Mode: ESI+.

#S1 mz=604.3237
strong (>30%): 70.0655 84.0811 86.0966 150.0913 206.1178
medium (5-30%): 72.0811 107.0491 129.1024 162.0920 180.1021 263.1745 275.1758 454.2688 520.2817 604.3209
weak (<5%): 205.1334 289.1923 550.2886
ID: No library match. Tentative formulas, best first: C31H46N3O9+ (score 0.10, explains 97%). Low-mass fragments fit 129.1024 C6H13N2O+, 107.0491 C7H7O+, 86.0966 C5H12N+, 84.0811 C5H10N+, 72.0811 C4H10N+, 70.0655 C4H8N+. Eluted at 2.7 min.

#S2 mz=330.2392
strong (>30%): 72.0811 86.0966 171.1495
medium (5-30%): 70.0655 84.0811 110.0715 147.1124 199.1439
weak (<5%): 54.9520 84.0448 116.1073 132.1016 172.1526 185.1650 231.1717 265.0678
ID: Likely formula C16H31N3O4 ([M+H]+, ion C16H32N3O4+). Confidence 0.97. Eluted at 2.5 min.
Chance of each structure for C16H31N3O4 [M+H]+: 29% Val-Val-Leu, CC(C)CC(NC(=O)C(NC(=O)C(N)C(C)C)C(C)C)C(=O)O | 18% Val-Val-Ile, CCC(C)C(NC(=O)C(NC(=O)C(N)C(C)C)C(C)C)C(=O)O | 53% not listed
Peak formulas, by exact mass: 70.0655: C4H8N+ | 72.0811: C4H10N+ | 84.0811: C5H10N+ | 86.0966: C5H12N+ | 110.0715: C5H8N3+ | 116.1073: C6H14NO+ | 147.1124: C6H15N2O2+ | 171.1495: C9H19N2O+ | 185.1650: C10H21N2O+ | 199.1439: C10H19N2O2+ | 231.1717: C11H23N2O3+

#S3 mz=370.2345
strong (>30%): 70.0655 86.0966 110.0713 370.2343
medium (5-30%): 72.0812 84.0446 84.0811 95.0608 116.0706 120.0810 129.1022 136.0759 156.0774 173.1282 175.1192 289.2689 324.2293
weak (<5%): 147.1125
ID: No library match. Tentative formulas, best first: C18H32N3O5+ (score 0.58, explains 90%). If right, neutral C18H31N3O5, [M+H]+. Under C18H32N3O5+: peaks explained: 324.2293 C17H30N3O3+, 173.1282 C8H17N2O2+, 156.0774 C6H10N3O2+, 147.1125 C6H15N2O2+, 136.0759 C8H10NO+, 129.1022 C6H13N2O+, 120.0810 C8H10N+, 116.0706 C5H10NO2+, 110.0713 C5H8N3+, 95.0608 C5H7N2+, 86.0966 C5H12N+, 84.0811 C5H10N+, 84.0446 C4H6NO+, 72.0812 C4H10N+, 70.0655 C4H8N+. Losses from the precursor: CH2O2 to 324.2293. Eluted at 2.5 min.

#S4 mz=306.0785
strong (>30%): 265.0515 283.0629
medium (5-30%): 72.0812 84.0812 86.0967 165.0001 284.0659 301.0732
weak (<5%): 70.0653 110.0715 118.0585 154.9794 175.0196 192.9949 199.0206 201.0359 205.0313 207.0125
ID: Reads as iron adduct ion (FeC14H20NO3+). Confidence 0.67. Eluted at 2.5 min.

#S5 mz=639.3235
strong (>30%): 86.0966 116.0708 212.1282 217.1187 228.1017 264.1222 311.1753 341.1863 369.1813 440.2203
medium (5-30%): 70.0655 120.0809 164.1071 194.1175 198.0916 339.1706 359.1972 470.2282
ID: Likely formula C30H46N4O11 ([M+H]+, ion C30H47N4O11+). Confidence 0.89. Eluted at 2.7 min.
Chance of each structure for C30H46N4O11 [M+H]+: 11% CC(C)CC(NC(=O)C(Cc1ccccc1)NCC(=O)C(O)C(O)C(O)CO)C(=O)NC(C(=O)N1CCCC1C(=O)O)C(C)O (in silico) | 89% not listed
Peak formulas, by exact mass: 70.0655: C4H8N+ | 86.0966: C5H12N+ | 116.0708: C5H10NO2+ | 120.0809: C8H10N+ | 164.1071: C10H14NO+ | 194.1175: C11H16NO2+ | 198.0916: C13H12NO+ | 212.1282: C11H18NO3+ | 217.1187: C9H17N2O4+ | 228.1017: C14H14NO2+ | 311.1753: C19H23N2O2+ | 339.1706: C20H23N2O3+ | 341.1863: C20H25N2O3+ | 359.1972: C20H27N2O4+ | 369.1813: C21H25N2O4+ | 440.2203: C26H32O6+• | 470.2282: C22H34N2O9+•

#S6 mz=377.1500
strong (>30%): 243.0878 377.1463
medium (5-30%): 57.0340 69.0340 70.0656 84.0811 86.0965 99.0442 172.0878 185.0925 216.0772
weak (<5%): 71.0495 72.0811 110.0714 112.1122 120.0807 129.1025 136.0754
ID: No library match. No confident formula. Low-mass fragments fit 99.0442 C5H7O2+, 86.0965 C5H12N+, 84.0811 C5H10N+, 70.0656 C4H8N+, 69.0340 C4H5O+, 57.0340 C3H5O+. Eluted at 2.5 min.

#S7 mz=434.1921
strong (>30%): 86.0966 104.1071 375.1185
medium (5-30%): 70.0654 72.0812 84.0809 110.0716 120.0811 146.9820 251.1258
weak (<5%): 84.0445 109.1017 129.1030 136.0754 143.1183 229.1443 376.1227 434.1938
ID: Tentatively the lipid LPC 9:1;O (C17H34NO8P, [M+Na]+). Confidence 0.51. Eluted at 2.7 min.
Peak formulas, by exact mass: 70.0654: C4H8N+ | 72.0812: C4H10N+ | 84.0445: C4H6NO+ | 84.0809: C5H10N+ | 86.0966: C5H12N+ | 104.1071: C5H14NO+ | 120.0811: C8H10N+ | 136.0754: C8H10NO+ | 146.9820: C2H5NaO4P+ | 251.1258: C12H20NaO4+ | 375.1185: C14H25NaO8P+ | 434.1938: precursor

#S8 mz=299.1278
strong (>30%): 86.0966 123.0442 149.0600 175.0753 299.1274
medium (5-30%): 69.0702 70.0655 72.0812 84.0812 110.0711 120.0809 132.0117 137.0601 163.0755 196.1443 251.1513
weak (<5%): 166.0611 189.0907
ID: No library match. No confident formula. Low-mass fragments fit 123.0442 C7H7O2+, 120.0809 C8H10N+, 110.0711 C5H8N3+, 86.0966 C5H12N+, 84.0812 C5H10N+, 72.0812 C4H10N+, 70.0655 C4H8N+, 69.0702 C5H9+. Eluted at 2.5 min.

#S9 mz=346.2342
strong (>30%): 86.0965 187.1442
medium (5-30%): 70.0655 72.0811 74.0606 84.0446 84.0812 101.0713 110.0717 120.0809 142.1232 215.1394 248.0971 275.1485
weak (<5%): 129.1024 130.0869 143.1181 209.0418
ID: [M+H]+ of C16H31N3O5; a weak lead is Thr-Leu-Ile, CCC(C)C(NC(=O)C(CC(C)C)NC(=O)C(N)C(C)O)C(=O)O or something close to it. Confidence 0.52. Eluted at 2.7 min.
Chance of each structure for C16H31N3O5 [M+H]+: 18% Thr-Ile-Ile, CCC(C)C(NC(=O)C(NC(=O)C(N)C(C)O)C(C)CC)C(=O)O | 5% Thr-Leu-Ile, CCC(C)C(NC(=O)C(CC(C)C)NC(=O)C(N)C(C)O)C(=O)O | 4% Thr-Ile-Leu, CCC(C)C(NC(=O)C(N)C(C)O)C(=O)NC(CC(C)C)C(=O)O | 73% not listed
Peak formulas, by exact mass: 70.0655: C4H8N+ | 72.0811: C4H10N+ | 74.0606: C3H8NO+ | 84.0446: C4H6NO+ | 84.0812: C5H10N+ | 86.0965: C5H12N+ | 101.0713: C4H9N2O+ | 110.0717: C5H8N3+ | 120.0809: C8H10N+ | 129.1024: C6H13N2O+ | 130.0869: C6H12NO2+ | 142.1232: C8H16NO+ | 143.1181: C7H15N2O+ | 187.1442: C9H19N2O2+ | 215.1394: C10H19N2O3+

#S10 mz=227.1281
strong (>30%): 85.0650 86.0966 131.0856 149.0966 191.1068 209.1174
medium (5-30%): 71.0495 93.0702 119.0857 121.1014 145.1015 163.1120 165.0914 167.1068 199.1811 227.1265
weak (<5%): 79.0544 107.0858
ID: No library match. No confident formula. Losses from the precursor: H2O to 209.1174, 2 H2O to 191.1068, C2H4O2 to 167.1068, CH2O2 + H2O to 163.1120. Low-mass fragments fit 163.1120 C11H15O+, 149.0966 C10H13O+, 121.1014 C9H13+, 119.0857 C9H11+, 93.0702 C7H9+, 86.0966 C5H12N+, 85.0650 C5H9O+, 71.0495 C4H7O+. Eluted at 2.6 min.

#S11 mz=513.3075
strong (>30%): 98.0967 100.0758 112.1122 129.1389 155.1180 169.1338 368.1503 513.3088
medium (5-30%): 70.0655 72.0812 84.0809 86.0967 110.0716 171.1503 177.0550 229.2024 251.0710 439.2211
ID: Best ion formula, uncertain: C28H41N4O5+. Another ion of the same compound would help confirm this. Confidence 0.55. Eluted at 2.5 min.
Peak formulas, by exact mass: 70.0655: C4H8N+ | 72.0812: C4H10N+ | 84.0809: C5H10N+ | 86.0967: C5H12N+ | 98.0967: C6H12N+ | 100.0758: C5H10NO+ | 110.0716: C5H8N3+ | 112.1122: C7H14N+ | 129.1389: C7H17N2+ | 155.1180: C8H15N2O+ | 169.1338: C9H17N2O+ | 171.1503: C9H19N2O+ | 177.0550: C10H9O3+ | 229.2024: C11H25N4O+ | 251.0710: C16H11O3+ | 368.1503: C21H22NO5+ | 513.3088: precursor

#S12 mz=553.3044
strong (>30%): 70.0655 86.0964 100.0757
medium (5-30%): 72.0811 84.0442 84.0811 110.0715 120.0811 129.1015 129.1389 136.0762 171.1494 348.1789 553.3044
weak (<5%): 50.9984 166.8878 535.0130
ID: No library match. No confident formula. Low-mass fragments fit 171.1494 C9H19N2O+, 136.0762 C8H10NO+, 129.1389 C7H17N2+, 120.0811 C8H10N+, 110.0715 C5H8N3+, 100.0757 C5H10NO+, 86.0964 C5H12N+, 84.0811 C5H10N+, 84.0442 C4H6NO+, 72.0811 C4H10N+, 70.0655 C4H8N+. Eluted at 2.6 min.

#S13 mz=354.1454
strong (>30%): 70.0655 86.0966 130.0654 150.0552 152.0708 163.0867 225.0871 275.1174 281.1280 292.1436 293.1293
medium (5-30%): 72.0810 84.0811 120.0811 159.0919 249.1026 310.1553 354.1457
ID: Likely formula C19H19N3O4 ([M+H]+, ion C19H20N3O4+). Confidence 0.86. Eluted at 2.5 min.
Chance of each structure for C19H19N3O4 [M+H]+: 46% Cc1ncc(CO)c(C2NC(C(=O)O)Cc3c2[nH]c2ccccc32)c1O | 9% Cc1ncc(CO)c(C=NC(Cc2c[nH]c3ccccc23)C(=O)O)c1O | 3% O=C(O)C1=CC(=CC=NC(Cc2c[nH]c3ccccc23)C(=O)O)CCN1 | 42% not listed
Peak formulas, by exact mass: 70.0655: C4H8N+ | 72.0810: C4H10N+ | 84.0811: C5H10N+ | 86.0966: C5H12N+ | 120.0811: C8H10N+ | 130.0654: C9H8N+ | 150.0552: C8H8NO2+ | 152.0708: C8H10NO2+ | 159.0919: C10H11N2+ | 163.0867: C9H11N2O+ | 225.0871: C10H13N2O4+ | 249.1026: C16H13N2O+ | 275.1174: C18H15N2O+ | 281.1280: C17H17N2O2+ | 292.1436: C18H18N3O+ | 293.1293: C18H17N2O2+ | 310.1553: C18H20N3O2+ | 354.1457: precursor

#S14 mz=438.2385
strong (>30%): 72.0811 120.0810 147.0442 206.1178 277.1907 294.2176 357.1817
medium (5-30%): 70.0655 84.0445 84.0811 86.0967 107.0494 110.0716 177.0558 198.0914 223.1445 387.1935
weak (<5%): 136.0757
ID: Likely formula C25H31N3O4 ([M+H]+, ion C25H32N3O4+). Confidence 0.78. Eluted at 2.7 min.
Peak formulas, by exact mass: 70.0655: C4H8N+ | 72.0811: C4H10N+ | 84.0445: C4H6NO+ | 84.0811: C5H10N+ | 86.0967: C5H12N+ | 107.0494: C7H7O+ | 110.0716: C5H8N3+ | 120.0810: C8H10N+ | 136.0757: C8H10NO+ | 147.0442: C9H7O2+ | 177.0558: C10H9O3+ | 198.0914: C13H12NO+ | 206.1178: C12H16NO2+ | 223.1445: C12H19N2O2+ | 277.1907: C16H25N2O2+ | 357.1817: C20H25N2O4+

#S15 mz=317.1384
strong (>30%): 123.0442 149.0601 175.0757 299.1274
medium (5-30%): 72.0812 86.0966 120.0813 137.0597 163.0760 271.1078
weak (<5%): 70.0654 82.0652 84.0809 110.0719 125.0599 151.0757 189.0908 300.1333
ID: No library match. No confident formula. Losses from the precursor: H2O to 299.1274. Low-mass fragments fit 123.0442 C7H7O2+, 120.0813 C8H10N+, 86.0966 C5H12N+, 72.0812 C4H10N+. Eluted at 2.5 min.

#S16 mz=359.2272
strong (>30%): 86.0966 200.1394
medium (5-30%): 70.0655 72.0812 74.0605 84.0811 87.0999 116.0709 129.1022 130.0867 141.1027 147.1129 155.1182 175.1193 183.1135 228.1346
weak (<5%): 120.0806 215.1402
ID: [M+H]+ of C16H30N4O5; a weak lead is Asn-Leu-Ile, CCC(C)C(NC(=O)C(CC(C)C)NC(=O)C(N)CC(N)=O)C(=O)O or something close to it. Likely class: Polypeptides. Confidence 0.52. Eluted at 2.6 min.
Peak formulas, by exact mass: 70.0655: C4H8N+ | 72.0812: C4H10N+ | 74.0605: C3H8NO+ | 84.0811: C5H10N+ | 86.0966: C5H12N+ | 116.0709: C5H10NO2+ | 120.0806: C8H10N+ | 129.1022: C6H13N2O+ | 130.0867: C6H12NO2+ | 141.1027: C7H13N2O+ | 147.1129: C6H15N2O2+ | 155.1182: C8H15N2O+ | 175.1193: C6H15N4O2+ | 183.1135: C9H15N2O2+ | 200.1394: C9H18N3O2+ | 215.1402: C10H19N2O3+ | 228.1346: C10H18N3O3+

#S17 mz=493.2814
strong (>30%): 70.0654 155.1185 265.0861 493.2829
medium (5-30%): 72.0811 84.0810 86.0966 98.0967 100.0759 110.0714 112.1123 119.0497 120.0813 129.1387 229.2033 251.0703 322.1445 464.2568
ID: [M+H]+ of C28H36N4O4; a weak lead is O=C1C2c3cc(ccc3OC2c2ccc(O)cc2)C2CC(O)=NCCCN1CCCCNCCCN2 or something close to it. Confidence 0.51. Eluted at 2.6 min.
Chance of each structure for C28H36N4O4 [M+H]+: 37% O=C1C2c3cc(ccc3OC2c2ccc(O)cc2)C2CC(O)=NCCCN1CCCCNCCCN2 | 6% O=C1CC2NCCCNCCCCN(CCCN1)C(=O)C=Cc1ccc(O)c(c1)Oc1ccc2cc1 | 4% O=C1CC2NCCCCNCCCN(CCCN1)C(=O)C1c3cc2ccc3OC1c1ccc(O)cc1 | 4% O=C1CC2NCCCNCCCCN(CCCN1)C(=O)C1c3c(cccc32)OC1c1ccc(O)cc1 | 49% not listed
Peak formulas, by exact mass: 70.0654: C4H8N+ | 72.0811: C4H10N+ | 84.0810: C5H10N+ | 86.0966: C5H12N+ | 98.0967: C6H12N+ | 100.0759: C5H10NO+ | 110.0714: C5H8N3+ | 112.1123: C7H14N+ | 119.0497: C8H7O+ | 120.0813: C8H10N+ | 129.1387: C7H17N2+ | 155.1185: C8H15N2O+ | 229.2033: C11H25N4O+ | 251.0703: C16H11O3+ | 265.0861: C17H13O3+ | 322.1445: C20H20NO3+ | 464.2568: C27H34N3O4+ | 493.2829: precursor

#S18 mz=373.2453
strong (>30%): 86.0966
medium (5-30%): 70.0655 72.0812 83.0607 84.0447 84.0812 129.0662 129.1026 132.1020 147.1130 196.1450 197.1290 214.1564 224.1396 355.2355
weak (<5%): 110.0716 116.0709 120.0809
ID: [M+H]+ of C17H32N4O5; a weak lead is Gln-Leu-Ile, CCC(C)C(NC(=O)C(CC(C)C)NC(=O)C(N)CCC(N)=O)C(=O)O or something close to it. Confidence 0.52. Eluted at 2.7 min.
Chance of each structure for C17H32N4O5 [M+H]+: 8% Gln-Ile-Leu, CCC(C)C(NC(=O)C(N)CCC(N)=O)C(=O)NC(CC(C)C)C(=O)O | 5% Gln-Leu-Ile, CCC(C)C(NC(=O)C(CC(C)C)NC(=O)C(N)CCC(N)=O)C(=O)O | 5% Gln-Leu-Leu, CC(C)CC(NC(=O)C(CC(C)C)NC(=O)C(N)CCC(N)=O)C(=O)O | 82% not listed
Peak formulas, by exact mass: 70.0655: C4H8N+ | 72.0812: C4H10N+ | 83.0607: C4H7N2+ | 84.0447: C4H6NO+ | 84.0812: C5H10N+ | 86.0966: C5H12N+ | 110.0716: C5H8N3+ | 116.0709: C5H10NO2+ | 120.0809: C8H10N+ | 129.0662: C5H9N2O2+ | 129.1026: C6H13N2O+ | 132.1020: C6H14NO2+ | 147.1130: C6H15N2O2+ | 196.1450: C10H18N3O+ | 197.1290: C10H17N2O2+ | 224.1396: C11H18N3O2+ | 355.2355: C17H31N4O4+

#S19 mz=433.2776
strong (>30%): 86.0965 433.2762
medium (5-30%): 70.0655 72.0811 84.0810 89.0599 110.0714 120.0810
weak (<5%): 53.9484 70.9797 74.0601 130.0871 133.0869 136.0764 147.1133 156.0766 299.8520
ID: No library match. Tentative formulas, best first: C18H37N6O6+ (score 0.13, explains 86%). Low-mass fragments fit 156.0766 C6H10N3O2+, 147.1133 C6H15N2O2+, 136.0764 C8H10NO+, 130.0871 C6H12NO2+, 120.0810 C8H10N+, 110.0714 C5H8N3+, 89.0599 C4H9O2+, 86.0965 C5H12N+, 84.0810 C5H10N+, 74.0601 C3H8NO+, 72.0811 C4H10N+, 70.0655 C4H8N+. Eluted at 2.6 min.

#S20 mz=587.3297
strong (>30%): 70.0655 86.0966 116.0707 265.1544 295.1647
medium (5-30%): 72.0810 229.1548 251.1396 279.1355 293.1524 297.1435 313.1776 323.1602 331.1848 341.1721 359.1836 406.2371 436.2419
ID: Best ion formula, uncertain: C27H47N4O10+. Confidence 0.65. Eluted at 2.7 min.
Peak formulas, by exact mass: 70.0655: C4H8N+ | 72.0810: C4H10N+ | 86.0966: C5H12N+ | 116.0707: C5H10NO2+ | 229.1548: C11H21N2O3+ | 251.1396: C13H19N2O3+ | 265.1544: C14H21N2O3+ | 279.1355: C14H19N2O4+ | 293.1524: C18H19N3O+• | 295.1647: C15H23N2O4+ | 297.1435: C14H21N2O5+ | 313.1776: C15H25N2O5+ | 323.1602: C16H23N2O5+ | 341.1721: C16H25N2O6+

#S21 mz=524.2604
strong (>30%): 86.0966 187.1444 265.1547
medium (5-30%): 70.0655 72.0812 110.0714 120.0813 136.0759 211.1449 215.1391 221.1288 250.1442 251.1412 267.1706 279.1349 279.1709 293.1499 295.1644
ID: Best ion formula, uncertain: C25H38N3O9+. Another ion of the same compound would help confirm this. Confidence 0.81. Eluted at 2.7 min.
Peak formulas, by exact mass: 70.0655: C4H8N+ | 72.0812: C4H10N+ | 86.0966: C5H12N+ | 110.0714: C5H8N3+ | 120.0813: C8H10N+ | 136.0759: C8H10NO+ | 187.1444: C9H19N2O2+ | 211.1449: C11H19N2O2+ | 215.1391: C10H19N2O3+ | 221.1288: C12H17N2O2+ | 250.1442: C14H20NO3+ | 251.1412: C16H17N3+• | 265.1547: C14H21N2O3+ | 267.1706: C14H23N2O3+ | 279.1349: C14H19N2O4+ | 279.1709: C15H23N2O3+ | 293.1499: C15H21N2O4+ | 295.1644: C15H23N2O4+

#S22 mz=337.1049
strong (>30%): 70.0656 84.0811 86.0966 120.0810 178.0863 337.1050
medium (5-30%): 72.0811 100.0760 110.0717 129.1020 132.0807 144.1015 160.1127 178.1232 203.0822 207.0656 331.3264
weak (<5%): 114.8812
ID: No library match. No confident formula. Low-mass fragments fit 160.1127 C11H14N+, 132.0807 C9H10N+, 120.0810 C8H10N+, 100.0760 C5H10NO+, 86.0966 C5H12N+, 84.0811 C5H10N+, 72.0811 C4H10N+, 70.0656 C4H8N+. Eluted at 2.6 min.

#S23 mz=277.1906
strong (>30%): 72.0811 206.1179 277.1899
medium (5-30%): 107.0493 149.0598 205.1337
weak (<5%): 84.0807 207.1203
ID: Best ion formula, uncertain: C16H25N2O2+. Confidence 0.66. Eluted at 2.7 min.
Chance of each structure for C16H24N2O2 [M+H]+: 14% O=C(CCc1ccc(O)cc1)NCCCN1CCCC1 (in silico) | 86% not listed
Peak formulas, by exact mass: 72.0811: C4H10N+ | 107.0493: C7H7O+ | 149.0598: C9H9O2+ | 205.1337: C12H17N2O+ | 206.1179: C12H16NO2+ | 277.1899: precursor

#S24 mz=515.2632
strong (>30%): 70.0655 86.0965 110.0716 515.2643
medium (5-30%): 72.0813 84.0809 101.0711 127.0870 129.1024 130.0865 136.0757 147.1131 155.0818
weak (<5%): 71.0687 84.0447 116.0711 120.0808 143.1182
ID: Best ion formula, uncertain: C28H36N4NaO4+. Another ion of the same compound would help confirm this. Confidence 0.67. Eluted at 2.6 min.
Peak formulas, by exact mass: 70.0655: C4H8N+ | 72.0813: C4H10N+ | 84.0447: C4H6NO+ | 84.0809: C5H10N+ | 86.0965: C5H12N+ | 101.0711: C4H9N2O+ | 110.0716: C5H8N3+ | 116.0711: C5H10NO2+ | 120.0808: C8H10N+ | 127.0870: C6H11N2O+ | 129.1024: C6H13N2O+ | 130.0865: C6H12NO2+ | 136.0757: C8H10NO+ | 143.1182: C7H15N2O+ | 147.1131: C6H15N2O2+ | 155.0818: C7H11N2O2+ | 515.2643: precursor

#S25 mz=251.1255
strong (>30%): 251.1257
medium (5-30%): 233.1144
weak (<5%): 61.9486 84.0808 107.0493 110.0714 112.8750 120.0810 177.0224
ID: Best ion formula, uncertain: C12H20NaO4+. Possibly formed in the source. Confidence 0.73. Eluted at 2.5 min.
Peak formulas, by exact mass: 107.0493: C7H7O+ | 233.1144: C12H18NaO3+ | 251.1257: precursor

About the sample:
Sample origin: Mus musculus
Instrument: Q Exactive
Method: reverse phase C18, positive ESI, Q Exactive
Extract: methanol-water (1:1)
Dataset: ABX 3D Mouse Plates 1-16
Keywords: 3DMouse
